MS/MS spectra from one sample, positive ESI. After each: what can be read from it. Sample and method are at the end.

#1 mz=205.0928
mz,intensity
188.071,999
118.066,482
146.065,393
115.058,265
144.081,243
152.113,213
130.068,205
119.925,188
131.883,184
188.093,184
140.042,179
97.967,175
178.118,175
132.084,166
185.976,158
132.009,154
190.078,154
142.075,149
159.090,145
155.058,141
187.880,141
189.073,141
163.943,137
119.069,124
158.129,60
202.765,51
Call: Tentative composition C6H13N4O4+. A better scan would help confirm this. Some main peaks are unassigned, so the spectrum may be mixed. Retention 0.9 min.

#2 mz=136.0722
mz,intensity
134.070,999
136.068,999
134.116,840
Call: Tentative composition C6H11NNaO+. This ion alone may not settle the call. Retention 1.0 min.

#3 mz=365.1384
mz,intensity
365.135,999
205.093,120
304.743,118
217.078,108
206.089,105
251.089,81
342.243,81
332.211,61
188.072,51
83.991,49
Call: Tentative composition C20H22NaO5+. This ion alone may not settle the call. Retention 1.6 min.

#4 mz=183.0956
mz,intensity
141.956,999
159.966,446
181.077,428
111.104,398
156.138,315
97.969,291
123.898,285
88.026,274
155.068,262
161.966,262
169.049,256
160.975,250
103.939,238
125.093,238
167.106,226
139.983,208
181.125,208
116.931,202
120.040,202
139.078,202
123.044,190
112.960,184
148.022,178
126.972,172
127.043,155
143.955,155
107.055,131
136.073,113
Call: Reads as inorganic or metal-containing ion. A better scan would help confirm this. Retention 1.7 min.

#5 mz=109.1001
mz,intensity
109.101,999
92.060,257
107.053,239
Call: Tentative composition C8H13+. Possibly formed in the source. Retention 4.8 min.

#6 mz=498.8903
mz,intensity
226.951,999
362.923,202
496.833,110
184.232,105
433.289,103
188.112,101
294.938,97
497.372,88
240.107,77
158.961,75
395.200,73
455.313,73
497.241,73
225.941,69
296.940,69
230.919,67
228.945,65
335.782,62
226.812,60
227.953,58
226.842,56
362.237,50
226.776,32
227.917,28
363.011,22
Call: Reads as inorganic or metal-containing ion. Retention 9.3 min.

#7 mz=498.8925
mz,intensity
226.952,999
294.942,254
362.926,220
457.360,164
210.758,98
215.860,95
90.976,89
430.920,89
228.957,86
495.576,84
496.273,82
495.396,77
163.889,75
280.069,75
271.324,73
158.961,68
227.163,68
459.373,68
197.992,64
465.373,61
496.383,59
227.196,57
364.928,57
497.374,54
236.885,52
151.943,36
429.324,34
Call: Reads as inorganic or metal-containing ion. A better scan would help confirm this. Retention 9.7 min.

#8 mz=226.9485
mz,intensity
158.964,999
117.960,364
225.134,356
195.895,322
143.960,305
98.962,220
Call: Reads as inorganic or metal-containing ion. Retention 9.7 min.

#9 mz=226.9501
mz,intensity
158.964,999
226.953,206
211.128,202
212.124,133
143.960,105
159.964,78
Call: Reads as inorganic or metal-containing ion. Retention 9.8 min.

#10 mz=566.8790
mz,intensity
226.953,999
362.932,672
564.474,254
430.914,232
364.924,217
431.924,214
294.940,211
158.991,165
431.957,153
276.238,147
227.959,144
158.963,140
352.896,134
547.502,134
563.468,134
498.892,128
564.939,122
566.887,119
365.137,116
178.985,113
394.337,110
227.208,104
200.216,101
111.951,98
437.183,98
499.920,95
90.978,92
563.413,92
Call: Reads as inorganic or metal-containing ion. Retention 9.9 min.

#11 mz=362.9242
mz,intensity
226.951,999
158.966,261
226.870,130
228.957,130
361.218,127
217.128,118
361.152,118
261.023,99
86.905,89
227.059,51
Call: Reads as inorganic or metal-containing ion. Retention 9.9 min.

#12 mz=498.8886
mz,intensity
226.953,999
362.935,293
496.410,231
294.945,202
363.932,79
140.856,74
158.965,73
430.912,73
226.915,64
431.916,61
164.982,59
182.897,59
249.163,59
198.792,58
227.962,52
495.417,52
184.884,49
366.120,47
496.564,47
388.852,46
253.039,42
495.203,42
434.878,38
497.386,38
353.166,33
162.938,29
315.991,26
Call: Reads as inorganic or metal-containing ion. Retention 9.9 min.

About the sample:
Species: Homo sapiens
Instrument: maXis
Study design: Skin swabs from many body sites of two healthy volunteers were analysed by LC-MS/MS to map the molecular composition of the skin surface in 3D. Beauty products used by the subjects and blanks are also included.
Clinical group: healthy
Method: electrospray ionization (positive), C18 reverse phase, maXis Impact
Material: skin swab
Extract: ethanol-water (1:1)
Project: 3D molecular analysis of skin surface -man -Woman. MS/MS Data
